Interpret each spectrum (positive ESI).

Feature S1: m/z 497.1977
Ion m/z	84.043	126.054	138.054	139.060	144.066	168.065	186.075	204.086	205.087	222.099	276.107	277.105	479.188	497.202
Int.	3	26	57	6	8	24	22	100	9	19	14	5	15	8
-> [M+H]+ of C19H32N2O13; probably (NAG)(NAM)-None, CC(=O)NC1C(OC2C(CO)OC(O)C(NC(C)=O)C2OC(C)C(=O)O)OC(CO)C(O)C1O or a near isomer. Class: Organooxygen compounds. Observed at 0.5 min.
Possible structures for C19H32N2O13 [M+H]+ (probability): (NAG)(NAM)-None, CC(=O)NC1C(OC2C(CO)OC(O)C(NC(C)=O)C2OC(C)C(=O)O)OC(CO)C(O)C1O 0.23 | beta-MurNAc-(1->4)-GlcpNAc, CC(=O)NC1C(O)OC(CO)C(OC2OC(CO)C(O)C(OC(C)C(=O)O)C2NC(C)=O)C1O 0.15 | other 0.62
Peak formulas, by exact mass: 126.054 C6H8NO2+ | 138.054 C7H8NO2+ | 139.060 C4H11O5+ | 144.066 C6H10NO3+ | 168.065 C8H10NO3+ | 186.075 C8H12NO4+ | 204.086 C8H14NO5+ | 222.099 C11H14N2O3+• | 276.107 C11H18NO7+ | 479.188 C19H31N2O12+ | 497.202 C19H33N2O13+ precursor

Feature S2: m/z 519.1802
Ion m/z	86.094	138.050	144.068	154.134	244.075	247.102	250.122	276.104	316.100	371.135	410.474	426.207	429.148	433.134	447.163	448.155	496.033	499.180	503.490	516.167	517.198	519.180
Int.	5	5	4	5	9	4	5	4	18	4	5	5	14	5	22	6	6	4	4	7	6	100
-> [M+Na]+ of C19H32N2O13; probably (NAG)(NAM)-None, CC(=O)NC1C(OC2C(CO)OC(O)C(NC(C)=O)C2OC(C)C(=O)O)OC(CO)C(O)C1O or a near isomer. Another ion of the same compound would help confirm this. Observed at 0.5 min.
Peak formulas, by exact mass: 144.068 C9H8N2+• | 244.075 C17H10NO+ | 250.122 C17H16NO+ | 276.104 C9H19NNaO7+ | 316.100 C11H19NNaO8+ | 371.135 C17H23O9+ | 447.163 C18H27N2O11+ | 519.180 C19H32N2NaO13+ precursor

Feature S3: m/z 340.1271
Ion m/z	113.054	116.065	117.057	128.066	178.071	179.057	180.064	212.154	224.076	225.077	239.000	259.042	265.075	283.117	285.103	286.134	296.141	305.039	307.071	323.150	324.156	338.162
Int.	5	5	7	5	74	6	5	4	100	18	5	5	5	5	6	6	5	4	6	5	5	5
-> Best ion formula, uncertain: C13H18N5O6+. Observed at 2.0 min.
Possible structures for C13H17N5O6 [M+H]+ (probability): CC(Nc1nc2c(ncn2C2CC(O)C(CO)O2)c(=O)[nH]1)C(=O)O 0.39 | other 0.61
Peak formulas, by exact mass: 224.076 C8H10N5O3+

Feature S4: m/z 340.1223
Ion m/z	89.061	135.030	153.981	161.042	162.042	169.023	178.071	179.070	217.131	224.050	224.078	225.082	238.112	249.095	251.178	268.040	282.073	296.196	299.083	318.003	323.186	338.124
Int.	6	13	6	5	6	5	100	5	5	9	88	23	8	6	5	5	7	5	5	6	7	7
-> Losses from the precursor: C6H10O5 to 178.071. Fragments with one fitting formula: 169.023 C6H5N2O4+, 89.061 C4H9O2+. No confident formula. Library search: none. Observed at 2.0 min.

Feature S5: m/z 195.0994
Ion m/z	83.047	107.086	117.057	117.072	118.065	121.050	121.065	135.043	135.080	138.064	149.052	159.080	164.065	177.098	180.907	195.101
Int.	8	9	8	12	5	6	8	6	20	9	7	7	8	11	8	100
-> Fragments with one fitting formula: 118.065 C8H8N+. No confident formula. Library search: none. Observed at 2.3 min.

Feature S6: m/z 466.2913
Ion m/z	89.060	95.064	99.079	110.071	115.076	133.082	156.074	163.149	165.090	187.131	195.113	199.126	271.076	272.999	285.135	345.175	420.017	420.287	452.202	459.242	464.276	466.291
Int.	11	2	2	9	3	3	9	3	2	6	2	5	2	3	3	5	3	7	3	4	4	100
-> Losses from the precursor: CH2O2 to 420.287. Fragments with one fitting formula: 163.149 C12H19+, 115.076 C6H11O2+, 89.060 C4H9O2+. No confident formula. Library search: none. Observed at 3.6 min.

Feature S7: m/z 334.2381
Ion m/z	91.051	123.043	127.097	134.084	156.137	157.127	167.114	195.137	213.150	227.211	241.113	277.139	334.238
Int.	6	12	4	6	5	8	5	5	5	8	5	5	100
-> Ion C20H32NO3+, likely [M+H]+ of C20H31NO3; structure open. Observed at 5.1 min.

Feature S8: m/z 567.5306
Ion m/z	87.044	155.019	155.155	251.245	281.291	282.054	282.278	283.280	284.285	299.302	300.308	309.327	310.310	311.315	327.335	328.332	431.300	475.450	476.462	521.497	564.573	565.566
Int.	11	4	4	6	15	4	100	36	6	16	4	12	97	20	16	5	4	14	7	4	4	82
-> Best ion formula, uncertain: C36H71O4+. This spectrum alone may not be enough to confirm it. Much of the strong signal is not assigned to this ion. Observed at 9.3 min.

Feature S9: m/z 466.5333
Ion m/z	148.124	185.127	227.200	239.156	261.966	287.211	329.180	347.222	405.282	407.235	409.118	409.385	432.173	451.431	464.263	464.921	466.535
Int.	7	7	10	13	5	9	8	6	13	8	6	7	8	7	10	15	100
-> Best ion formula, uncertain: C32H68N+. This scan alone may not settle the call. Observed at 9.8 min.

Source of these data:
Sample origin: Homo sapiens
Instrument: maXis impact HD
Material: stool (fecal swab)
Extract: 90% ethanol-water
Method: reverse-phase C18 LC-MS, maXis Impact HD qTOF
Data set: American Gut Phase 1 - Metabolomics
Keywords: human, stool, fecal, metabolome
